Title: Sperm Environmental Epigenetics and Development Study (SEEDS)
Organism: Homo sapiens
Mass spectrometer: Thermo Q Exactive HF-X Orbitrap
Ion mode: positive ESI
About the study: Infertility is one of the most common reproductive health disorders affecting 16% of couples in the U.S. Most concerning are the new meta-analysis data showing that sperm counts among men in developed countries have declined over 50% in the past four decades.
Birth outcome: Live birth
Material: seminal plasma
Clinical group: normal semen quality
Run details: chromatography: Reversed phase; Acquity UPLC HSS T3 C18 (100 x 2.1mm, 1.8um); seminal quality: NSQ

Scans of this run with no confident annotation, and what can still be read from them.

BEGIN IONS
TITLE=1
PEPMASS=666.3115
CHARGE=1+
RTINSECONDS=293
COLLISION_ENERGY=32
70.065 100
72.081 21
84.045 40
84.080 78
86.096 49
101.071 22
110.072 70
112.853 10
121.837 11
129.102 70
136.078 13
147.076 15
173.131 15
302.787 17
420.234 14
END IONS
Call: Small ions: 147.076 C5H11N2O3+, 129.102 C6H13N2O+, 110.072 C5H8N3+, 101.071 C4H9N2O+, 86.096 C5H12N+, 84.080 C5H10N+, 84.045 C4H6NO+, 72.081 C4H10N+, 70.065 C4H8N+. Possible markers: 110.072 (histidine immonium), 86.096 (leucine or isoleucine immonium), 84.080 (lysine or pipecolate immonium). No formula scored well. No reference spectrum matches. The spectrum may be mixed.

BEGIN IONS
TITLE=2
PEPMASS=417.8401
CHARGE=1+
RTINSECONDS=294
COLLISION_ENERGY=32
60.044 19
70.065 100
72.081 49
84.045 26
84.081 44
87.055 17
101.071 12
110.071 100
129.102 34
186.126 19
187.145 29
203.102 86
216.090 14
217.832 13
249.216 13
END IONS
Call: Small ions: 129.102 C6H13N2O+, 110.071 C5H8N3+, 101.071 C4H9N2O+, 87.055 C3H7N2O+, 84.081 C5H10N+, 84.045 C4H6NO+, 72.081 C4H10N+, 70.065 C4H8N+, 60.044 C2H6NO+. Possible markers: 110.071 (histidine immonium), 84.081 (lysine or pipecolate immonium), 84.045 (glutamate or glutamine fragment). No formula scored well. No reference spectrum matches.

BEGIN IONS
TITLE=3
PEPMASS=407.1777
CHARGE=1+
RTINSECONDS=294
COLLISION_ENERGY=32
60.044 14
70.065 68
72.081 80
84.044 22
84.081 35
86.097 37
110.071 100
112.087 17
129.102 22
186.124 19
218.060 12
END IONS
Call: Small ions: 129.102 C6H13N2O+, 112.087 C5H10N3+, 110.071 C5H8N3+, 86.097 C5H12N+, 84.081 C5H10N+, 84.044 C4H6NO+, 72.081 C4H10N+, 70.065 C4H8N+, 60.044 C2H6NO+. Possible markers: 110.071 (histidine immonium), 86.097 (leucine or isoleucine immonium), 84.081 (lysine or pipecolate immonium). No formula scored well. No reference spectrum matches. The spectrum may be mixed.

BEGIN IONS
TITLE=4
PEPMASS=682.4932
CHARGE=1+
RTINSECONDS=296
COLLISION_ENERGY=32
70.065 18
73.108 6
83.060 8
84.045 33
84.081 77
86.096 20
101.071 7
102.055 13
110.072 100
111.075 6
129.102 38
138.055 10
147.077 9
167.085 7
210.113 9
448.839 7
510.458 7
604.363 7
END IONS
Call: Small ions: 147.077 C5H11N2O3+, 138.055 C7H8NO2+, 129.102 C6H13N2O+, 110.072 C5H8N3+, 102.055 C4H8NO2+, 101.071 C4H9N2O+, 86.096 C5H12N+, 84.081 C5H10N+, 84.045 C4H6NO+, 83.060 C4H7N2+, 70.065 C4H8N+. Possible markers: 110.072 (histidine immonium), 86.096 (leucine or isoleucine immonium), 84.081 (lysine or pipecolate immonium). Ranked ion formulas (unconfirmed): C44H64N3O3+ (score 0.16, explains 83%). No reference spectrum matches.

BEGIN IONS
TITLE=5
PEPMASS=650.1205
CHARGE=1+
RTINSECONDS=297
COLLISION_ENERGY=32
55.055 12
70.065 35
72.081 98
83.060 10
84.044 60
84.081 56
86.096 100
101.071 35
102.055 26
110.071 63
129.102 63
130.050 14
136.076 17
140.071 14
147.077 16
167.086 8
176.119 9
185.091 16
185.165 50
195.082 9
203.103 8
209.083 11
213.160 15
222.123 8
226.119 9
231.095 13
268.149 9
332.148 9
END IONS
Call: Small ions: 147.077 C5H11N2O3+, 140.071 C7H10NO2+, 136.076 C8H10NO+, 130.050 C5H8NO3+, 129.102 C6H13N2O+, 110.071 C5H8N3+, 102.055 C4H8NO2+, 101.071 C4H9N2O+, 86.096 C5H12N+, 84.081 C5H10N+, 84.044 C4H6NO+, 83.060 C4H7N2+, 72.081 C4H10N+, 70.065 C4H8N+, 55.055 C4H7+. Possible markers: 136.076 (tyrosine immonium), 110.071 (histidine immonium), 86.096 (leucine or isoleucine immonium). No formula scored well. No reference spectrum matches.

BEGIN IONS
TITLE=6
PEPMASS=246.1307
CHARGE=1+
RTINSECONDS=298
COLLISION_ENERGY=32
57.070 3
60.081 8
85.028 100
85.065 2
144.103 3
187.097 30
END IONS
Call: Small ions: 60.081 C3H10N+. No formula scored well. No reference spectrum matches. The spectrum may be mixed.

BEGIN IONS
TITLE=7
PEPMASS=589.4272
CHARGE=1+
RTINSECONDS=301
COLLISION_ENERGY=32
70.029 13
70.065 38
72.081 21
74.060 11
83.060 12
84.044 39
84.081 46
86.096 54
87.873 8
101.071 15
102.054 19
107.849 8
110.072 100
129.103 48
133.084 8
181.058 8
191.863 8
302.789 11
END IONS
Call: Small ions: 129.103 C6H13N2O+, 110.072 C5H8N3+, 101.071 C4H9N2O+, 86.096 C5H12N+, 84.081 C5H10N+, 84.044 C4H6NO+, 83.060 C4H7N2+, 74.060 C3H8NO+, 72.081 C4H10N+, 70.065 C4H8N+, 70.029 C3H4NO+. Possible markers: 110.072 (histidine immonium), 86.096 (leucine or isoleucine immonium), 84.081 (lysine or pipecolate immonium). No formula scored well. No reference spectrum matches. The spectrum may be mixed.

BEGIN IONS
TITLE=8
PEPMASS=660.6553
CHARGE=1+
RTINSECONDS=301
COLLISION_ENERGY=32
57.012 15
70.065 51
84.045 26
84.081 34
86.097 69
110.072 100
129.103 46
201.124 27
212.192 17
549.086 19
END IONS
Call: Small ions: 129.103 C6H13N2O+, 110.072 C5H8N3+, 86.097 C5H12N+, 84.081 C5H10N+, 84.045 C4H6NO+, 70.065 C4H8N+. Possible markers: 110.072 (histidine immonium), 86.097 (leucine or isoleucine immonium), 84.081 (lysine or pipecolate immonium). No formula scored well. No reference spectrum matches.

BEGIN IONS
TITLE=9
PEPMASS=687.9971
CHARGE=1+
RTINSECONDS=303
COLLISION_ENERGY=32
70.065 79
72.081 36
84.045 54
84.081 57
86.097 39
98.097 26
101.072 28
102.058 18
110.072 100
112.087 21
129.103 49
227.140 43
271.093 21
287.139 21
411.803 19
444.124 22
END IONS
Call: Small ions: 129.103 C6H13N2O+, 112.087 C5H10N3+, 101.072 C4H9N2O+, 98.097 C6H12N+, 86.097 C5H12N+, 84.081 C5H10N+, 84.045 C4H6NO+, 72.081 C4H10N+, 70.065 C4H8N+. Possible markers: 86.097 (leucine or isoleucine immonium), 84.081 (lysine or pipecolate immonium), 84.045 (glutamate or glutamine fragment). No formula scored well. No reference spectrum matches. The spectrum may be mixed.

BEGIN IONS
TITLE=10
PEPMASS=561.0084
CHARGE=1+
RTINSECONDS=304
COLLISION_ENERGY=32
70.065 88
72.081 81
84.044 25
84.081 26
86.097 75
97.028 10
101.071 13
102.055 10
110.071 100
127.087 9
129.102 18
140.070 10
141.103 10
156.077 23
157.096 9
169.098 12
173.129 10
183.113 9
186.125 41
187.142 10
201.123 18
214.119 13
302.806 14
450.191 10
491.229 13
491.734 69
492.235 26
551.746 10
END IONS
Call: Small ions: 169.098 C8H13N2O2+, 156.077 C6H10N3O2+, 141.103 C7H13N2O+, 129.102 C6H13N2O+, 127.087 C6H11N2O+, 110.071 C5H8N3+, 102.055 C4H8NO2+, 101.071 C4H9N2O+, 97.028 C5H5O2+, 86.097 C5H12N+, 84.081 C5H10N+, 84.044 C4H6NO+, 72.081 C4H10N+, 70.065 C4H8N+. Possible markers: 110.071 (histidine immonium), 86.097 (leucine or isoleucine immonium), 84.081 (lysine or pipecolate immonium). No formula scored well. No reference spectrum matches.

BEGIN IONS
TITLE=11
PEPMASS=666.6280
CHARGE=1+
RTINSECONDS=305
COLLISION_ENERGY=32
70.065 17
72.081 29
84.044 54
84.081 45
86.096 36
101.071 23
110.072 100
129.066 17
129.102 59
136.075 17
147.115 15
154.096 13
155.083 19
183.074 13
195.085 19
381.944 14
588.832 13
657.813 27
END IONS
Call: Small ions: 129.102 C6H13N2O+, 129.066 C5H9N2O2+, 110.072 C5H8N3+, 101.071 C4H9N2O+, 86.096 C5H12N+, 84.081 C5H10N+, 84.044 C4H6NO+, 72.081 C4H10N+, 70.065 C4H8N+. Possible markers: 110.072 (histidine immonium), 86.096 (leucine or isoleucine immonium), 84.081 (lysine or pipecolate immonium). No formula scored well. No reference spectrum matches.

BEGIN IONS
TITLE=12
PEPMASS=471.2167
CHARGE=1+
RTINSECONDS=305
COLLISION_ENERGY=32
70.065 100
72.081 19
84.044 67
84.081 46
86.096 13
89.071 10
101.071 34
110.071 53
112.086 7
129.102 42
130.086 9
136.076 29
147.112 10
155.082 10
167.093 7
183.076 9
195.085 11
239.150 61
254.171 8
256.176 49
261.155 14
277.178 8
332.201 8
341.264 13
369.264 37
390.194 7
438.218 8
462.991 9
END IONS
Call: Mass differences fit C12H20O10 to 147.112. Small ions: 167.093 C7H11N4O+, 155.082 C7H11N2O2+, 147.112 C6H15N2O2+, 136.076 C8H10NO+, 110.071 C5H8N3+, 101.071 C4H9N2O+, 89.071 C3H9N2O+, 86.096 C5H12N+, 84.081 C5H10N+, 84.044 C4H6NO+, 72.081 C4H10N+, 70.065 C4H8N+. Possible markers: 136.076 (tyrosine immonium), 110.071 (histidine immonium), 84.081 (lysine or pipecolate immonium). No formula scored well. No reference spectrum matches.

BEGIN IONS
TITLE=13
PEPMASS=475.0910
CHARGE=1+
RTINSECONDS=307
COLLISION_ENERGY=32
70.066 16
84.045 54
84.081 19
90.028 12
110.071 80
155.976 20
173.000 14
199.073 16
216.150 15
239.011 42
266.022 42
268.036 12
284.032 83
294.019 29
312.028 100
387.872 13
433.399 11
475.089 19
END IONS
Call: Small ions: 110.071 C5H8N3+, 84.081 C5H10N+, 84.045 C4H6NO+, 70.066 C4H8N+. Possible markers: 110.071 (histidine immonium), 84.081 (lysine or pipecolate immonium), 84.045 (glutamate or glutamine fragment). No formula scored well. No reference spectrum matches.

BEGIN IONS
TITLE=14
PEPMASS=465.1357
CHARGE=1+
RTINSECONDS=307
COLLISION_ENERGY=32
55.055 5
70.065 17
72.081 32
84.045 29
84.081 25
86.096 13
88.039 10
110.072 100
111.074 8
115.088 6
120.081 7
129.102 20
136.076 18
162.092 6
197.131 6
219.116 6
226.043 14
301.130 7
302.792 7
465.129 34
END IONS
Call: Small ions: 136.076 C8H10NO+, 129.102 C6H13N2O+, 120.081 C8H10N+, 110.072 C5H8N3+, 88.039 C3H6NO2+, 86.096 C5H12N+, 84.081 C5H10N+, 84.045 C4H6NO+, 72.081 C4H10N+, 70.065 C4H8N+, 55.055 C4H7+. Possible markers: 136.076 (tyrosine immonium), 110.072 (histidine immonium), 84.081 (lysine or pipecolate immonium). No formula scored well. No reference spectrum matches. The spectrum may be mixed.

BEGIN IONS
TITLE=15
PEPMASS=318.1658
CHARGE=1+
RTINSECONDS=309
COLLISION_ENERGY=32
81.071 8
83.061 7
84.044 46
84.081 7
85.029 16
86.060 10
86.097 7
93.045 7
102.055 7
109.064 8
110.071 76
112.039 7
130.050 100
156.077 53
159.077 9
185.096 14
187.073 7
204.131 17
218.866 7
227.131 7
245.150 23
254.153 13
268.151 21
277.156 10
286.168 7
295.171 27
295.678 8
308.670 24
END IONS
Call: Tentative composition C13H24N3O6+. Likely class: Carboxylic acids and derivatives. Estimated probability 0.80. The spectrum may be mixed.
Peaks:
- m/z 268.151 C9H22N3O6+ (loss of C4H2)
- m/z 245.150 C11H21N2O4+ (loss of C2H3NO2)
- m/z 159.077 C6H11N2O3+
- m/z 156.077 C6H10N3O2+
- m/z 130.050 C5H8NO3+
- m/z 112.039 C5H6NO2+
- m/z 110.071 C5H8N3+
- m/z 102.055 C4H8NO2+
- m/z 93.045 C5H5N2+
- m/z 86.097 C5H12N+
- m/z 86.060 C4H8NO+
- m/z 85.029 C4H5O2+
- m/z 84.081 C5H10N+
- m/z 84.044 C4H6NO+
- m/z 83.061 C4H7N2+
- m/z 81.071 C6H9+

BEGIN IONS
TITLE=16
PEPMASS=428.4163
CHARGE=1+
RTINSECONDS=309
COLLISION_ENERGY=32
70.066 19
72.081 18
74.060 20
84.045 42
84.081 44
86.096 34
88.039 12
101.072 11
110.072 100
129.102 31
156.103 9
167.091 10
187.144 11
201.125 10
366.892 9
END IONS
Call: Small ions: 129.102 C6H13N2O+, 110.072 C5H8N3+, 88.039 C3H6NO2+, 86.096 C5H12N+, 84.081 C5H10N+, 84.045 C4H6NO+, 74.060 C3H8NO+, 72.081 C4H10N+, 70.066 C4H8N+. Possible markers: 110.072 (histidine immonium), 86.096 (leucine or isoleucine immonium), 84.081 (lysine or pipecolate immonium). No formula scored well. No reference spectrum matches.

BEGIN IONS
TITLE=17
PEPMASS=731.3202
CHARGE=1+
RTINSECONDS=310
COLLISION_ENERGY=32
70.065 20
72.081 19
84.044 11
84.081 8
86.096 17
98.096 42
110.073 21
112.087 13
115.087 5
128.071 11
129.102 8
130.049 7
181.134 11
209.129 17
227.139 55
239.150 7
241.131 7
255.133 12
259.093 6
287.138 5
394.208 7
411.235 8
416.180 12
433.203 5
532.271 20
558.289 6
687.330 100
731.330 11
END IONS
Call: Mass differences fit CO2 to 687.330. Small ions: 129.102 C6H13N2O+, 128.071 C6H10NO2+, 115.087 C5H11N2O+, 112.087 C5H10N3+, 98.096 C6H12N+, 86.096 C5H12N+, 84.081 C5H10N+, 84.044 C4H6NO+, 72.081 C4H10N+, 70.065 C4H8N+. Possible markers: 86.096 (leucine or isoleucine immonium), 70.065 (proline immonium). Ranked ion formulas (unconfirmed): C29H47N8O14+ (score 0.11, explains 100%). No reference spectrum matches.

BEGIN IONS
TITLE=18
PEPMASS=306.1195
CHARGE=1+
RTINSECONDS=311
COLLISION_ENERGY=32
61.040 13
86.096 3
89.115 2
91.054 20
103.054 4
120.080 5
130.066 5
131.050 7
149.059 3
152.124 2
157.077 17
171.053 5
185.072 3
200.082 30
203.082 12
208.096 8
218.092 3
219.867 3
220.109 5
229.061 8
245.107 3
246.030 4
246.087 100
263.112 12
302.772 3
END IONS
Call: Small ions: 91.054 C7H7+. Possible markers: 91.054 (benzyl or tropylium). No formula scored well. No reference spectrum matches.

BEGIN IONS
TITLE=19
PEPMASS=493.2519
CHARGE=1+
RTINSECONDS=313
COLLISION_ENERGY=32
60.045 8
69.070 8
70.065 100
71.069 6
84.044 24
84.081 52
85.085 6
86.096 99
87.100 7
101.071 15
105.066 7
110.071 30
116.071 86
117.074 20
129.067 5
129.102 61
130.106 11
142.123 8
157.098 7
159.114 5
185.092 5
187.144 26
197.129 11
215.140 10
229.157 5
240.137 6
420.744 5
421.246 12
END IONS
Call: Small ions: 142.123 C8H16NO+, 129.102 C6H13N2O+, 116.071 C5H10NO2+, 110.071 C5H8N3+, 105.066 C3H9N2O2+, 101.071 C4H9N2O+, 86.096 C5H12N+, 84.081 C5H10N+, 84.044 C4H6NO+, 70.065 C4H8N+, 69.070 C5H9+, 60.045 C2H6NO+. Possible markers: 110.071 (histidine immonium), 86.096 (leucine or isoleucine immonium), 84.081 (lysine or pipecolate immonium). No formula scored well. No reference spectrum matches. The spectrum may be mixed.
